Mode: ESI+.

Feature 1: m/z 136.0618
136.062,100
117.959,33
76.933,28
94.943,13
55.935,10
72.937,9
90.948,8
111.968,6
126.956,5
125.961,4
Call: Ion formula probably C5H6N5+. The call may need more than this one scan. RT = 0.3 min

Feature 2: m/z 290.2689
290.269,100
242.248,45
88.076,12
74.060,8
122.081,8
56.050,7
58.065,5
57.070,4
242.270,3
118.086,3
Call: Ion C16H36NO3+, likely [M+H]+ of C16H35NO3; structure open. Likely class: Organonitrogen compounds. (p = 0.89). RT = 5.1 min.
Structure candidates for C16H35NO3 [M+H]+, most likely first: N,N-bis(2-hydroxyethyl)dodecan-1-amine oxide, CCCCCCCCCCCC[N+]([O-])(CCO)CCO, p=0.49; not listed, p=0.51
Peaks: 290.269 C16H36NO3+ (precursor); 242.248 C15H32NO+ loss of CH4O2; 122.081 C4H12NO3+; 118.086 C5H12NO2+; 88.076 C4H10NO+; 74.060 C3H8NO+; 58.065 C3H8N+; 57.070 C4H9+; 56.050 C3H6N+

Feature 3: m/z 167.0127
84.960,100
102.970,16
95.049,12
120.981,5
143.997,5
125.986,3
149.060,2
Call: Likely inorganic or metal-containing ion. (p = 0.80). RT = 5.6 min

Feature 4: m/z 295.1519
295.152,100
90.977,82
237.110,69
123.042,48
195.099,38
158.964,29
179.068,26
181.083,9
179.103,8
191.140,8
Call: Ion formula probably C14H24NaO5+. (p = 0.58). RT = 9.0 min.
Peaks: 295.152 C14H24NaO5+ (precursor); 237.110 C11H18NaO4+ loss of C3H6O; 195.099 C9H16NaO3+; 181.083 C8H14NaO3+; 179.068 C8H12NaO3+; 123.042 C5H8NaO2+

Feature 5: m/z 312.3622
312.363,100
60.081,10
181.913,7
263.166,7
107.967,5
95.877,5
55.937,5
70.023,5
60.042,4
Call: Ion formula probably C21H46N+. RT = 9.0 min

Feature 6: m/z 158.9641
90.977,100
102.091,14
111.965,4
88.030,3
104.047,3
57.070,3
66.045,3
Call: Likely inorganic or metal-containing ion. (p = 0.80). RT = 9.8 min

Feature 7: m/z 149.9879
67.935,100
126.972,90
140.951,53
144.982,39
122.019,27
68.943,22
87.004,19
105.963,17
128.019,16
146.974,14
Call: Likely inorganic or metal-containing ion. (p = 0.80). RT = 12.0 min

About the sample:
MS platform: Q Exactive
Preparation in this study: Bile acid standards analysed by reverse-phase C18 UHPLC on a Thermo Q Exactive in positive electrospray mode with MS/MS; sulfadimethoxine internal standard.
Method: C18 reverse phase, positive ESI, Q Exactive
Run type: standard
Material: deoxycholic acid
Dataset: ONR Primary Bile acids
Repository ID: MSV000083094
